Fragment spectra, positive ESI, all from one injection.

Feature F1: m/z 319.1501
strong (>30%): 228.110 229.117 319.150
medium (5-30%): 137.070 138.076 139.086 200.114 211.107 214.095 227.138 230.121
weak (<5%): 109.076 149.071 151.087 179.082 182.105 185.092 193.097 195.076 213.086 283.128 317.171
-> Ranked ion formulas (unconfirmed): C13H23N2O7+ (score 0.37, explains 75%). Neutral losses: C6H12O6 to 139.086. By mass alone: 139.086 C7H11N2O+, 137.070 C7H9N2O+. Observed at 60 s.

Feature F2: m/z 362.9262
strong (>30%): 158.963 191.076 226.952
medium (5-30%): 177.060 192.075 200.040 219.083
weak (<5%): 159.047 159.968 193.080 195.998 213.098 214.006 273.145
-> Likely salt cluster ion: C5HO6F6Na4+. (p = 0.96). Observed at 55 s.

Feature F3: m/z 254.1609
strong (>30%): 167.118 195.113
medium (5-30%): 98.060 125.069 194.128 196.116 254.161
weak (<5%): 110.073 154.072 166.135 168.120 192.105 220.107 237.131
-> [M+H]+ of C11H19N5O2; a weak lead is Verpacamide A, NC(N)=NCCCC1NC(=O)C2CCCN2C1=O or something close to it. Likely class: Carboxylic acids and derivatives. (p = 0.58). Observed at 77 s.
Annotated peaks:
- 254.161 C11H20N5O2+ precursor
- 195.113 C10H15N2O2+ (CH5N3 lost)
- 194.128 C10H16N3O+ (CH4N2O lost)
- 167.118 C9H15N2O+ (C2H5N3O lost)
- 98.060 C5H8NO+
Chance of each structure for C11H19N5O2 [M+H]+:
- Verpacamide A, NC(N)=NCCCC1NC(=O)C2CCCN2C1=O 0.58
- not listed 0.42

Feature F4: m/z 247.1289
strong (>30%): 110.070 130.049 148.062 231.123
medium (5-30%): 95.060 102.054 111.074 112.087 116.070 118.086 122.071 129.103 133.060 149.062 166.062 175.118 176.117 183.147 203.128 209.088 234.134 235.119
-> Neutral losses: C5H7NO3 to 118.086. By mass alone: 130.049 C5H8NO3+, 118.086 C5H12NO2+, 116.070 C5H10NO2+, 110.070 C5H8N3+, 95.060 C5H7N2+. Often a marker: 110.070 (histidine immonium); isomers are possible. Observed at 69 s.

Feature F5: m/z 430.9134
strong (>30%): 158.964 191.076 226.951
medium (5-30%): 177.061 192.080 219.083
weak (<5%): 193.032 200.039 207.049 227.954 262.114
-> Likely salt cluster ion: C6O6F9Na4+. (p = 0.95). Observed at 54 s.

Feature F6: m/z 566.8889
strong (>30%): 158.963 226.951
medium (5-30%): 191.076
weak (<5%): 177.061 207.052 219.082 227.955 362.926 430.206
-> Reads as inorganic or metal-containing ion. (p = 0.80). Observed at 58 s.

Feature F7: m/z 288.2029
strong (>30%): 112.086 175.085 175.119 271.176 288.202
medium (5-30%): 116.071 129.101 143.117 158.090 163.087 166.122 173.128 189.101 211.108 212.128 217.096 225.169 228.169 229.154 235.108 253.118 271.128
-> Tentative composition C12H26N5O3+. Likely class: Carboxylic acids and derivatives. (p = 0.83). Observed at 74 s.
Annotated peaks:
- 288.202 C12H26N5O3+ precursor
- 271.176 C12H23N4O3+ (NH3 lost)
- 229.154 C11H21N2O3+ (CH5N3 lost)
- 228.169 C11H22N3O2+ (CH4N2O lost)
- 225.169 C11H21N4O+ (CH5NO2 lost)
- 175.119 C6H15N4O2+
- 173.128 C8H17N2O2+
- 166.122 C10H16NO+
- 163.087 C9H11N2O+
- 143.117 C7H15N2O+
- 129.101 C6H13N2O+
- 116.071 C5H10NO2+
- 112.086 C5H10N3+
Chance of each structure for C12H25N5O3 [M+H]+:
- NCCCCCC(=O)NC(CCCN=C(N)N)C(=O)O 0.29
- Arginylleucine, CC(C)CC(NC(=O)C(N)CCCNC(=N)N)C(=O)O 0.09
- LR dipeptide, CC(C)CC(N)C(=O)NC(CCCN=C(N)N)C(=O)O 0.06
- not listed 0.56

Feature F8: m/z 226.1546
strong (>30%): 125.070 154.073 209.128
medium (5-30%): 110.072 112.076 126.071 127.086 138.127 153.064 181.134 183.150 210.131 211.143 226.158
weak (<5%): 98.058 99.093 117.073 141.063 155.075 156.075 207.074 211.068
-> C11H20N3O2+; most likely C11H19N3O2 as [M+H]+. No structure assigned. Likely class: Carboxylic acids and derivatives. (p = 0.87). Observed at 76 s.
Annotated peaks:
- 209.128 C11H17N2O2+ (NH3 lost)
- 154.073 C7H10N2O2+•
- 138.127 C9H16N+ (C2H4N2O2 lost)
- 127.086 C6H11N2O+ (C5H9NO lost)
- 125.070 C6H9N2O+
- 112.076 C6H10NO+
Chance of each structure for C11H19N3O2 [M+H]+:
- NCCCCC1NC(=O)C2CCCN2C1=O 0.39
- not listed 0.61

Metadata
Organism: Cutibacterium acnes
Acquired on: maXis
Strain: KPA171202
Extract: methanol-water (4:1)
Treatment: monoculture
Material: culture supernatant
Medium: BHI broth, anaerobic
Time: day 8
Data set: C.acnes and S.aureus BHI coculture
Tags: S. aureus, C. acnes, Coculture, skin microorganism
